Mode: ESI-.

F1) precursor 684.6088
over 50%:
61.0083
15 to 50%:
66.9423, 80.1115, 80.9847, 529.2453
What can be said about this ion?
Best ion formula, uncertain: C42H83ClNO3-. This ion alone may not settle the call. Much of the strong signal is not assigned to this ion. RT = 13.0 min

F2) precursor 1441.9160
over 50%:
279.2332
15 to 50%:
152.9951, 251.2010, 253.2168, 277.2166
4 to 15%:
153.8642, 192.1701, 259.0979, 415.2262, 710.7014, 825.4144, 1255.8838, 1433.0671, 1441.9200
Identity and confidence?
Likely the lipid CL 70:8 (C79H138O17P2, [M+Na-2H]-). This ion alone may not settle the call. RT = 13.0 min.
Fragment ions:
  251.2010 C14H28NaO2-
  259.0979 C15H15O4-
  277.2166 C16H30NaO2-
  279.2332 C18H31O2-
  1441.9200 precursor

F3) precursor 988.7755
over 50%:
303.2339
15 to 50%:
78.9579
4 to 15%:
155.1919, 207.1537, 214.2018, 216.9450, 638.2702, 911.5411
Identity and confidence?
A weak lead: PE 54:5, C59H108NO8P, [M-H]-. RT = 13.0 min.
Fragment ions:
  303.2339 C20H31O2-

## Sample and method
Organism or sample type: Mus musculus
Acquired on: Thermo Q Exactive HF-X Orbitrap
Extract: water/methanol/MTBE liquid-liquid partition
Strain: C57BL/6J
Method: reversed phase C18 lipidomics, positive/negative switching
Material: liver
Genotype: wild type
Run details: chromatography: Reversed phase; Acquity BEH C18 (100 x 2.1mm, 1.7um)
Dataset: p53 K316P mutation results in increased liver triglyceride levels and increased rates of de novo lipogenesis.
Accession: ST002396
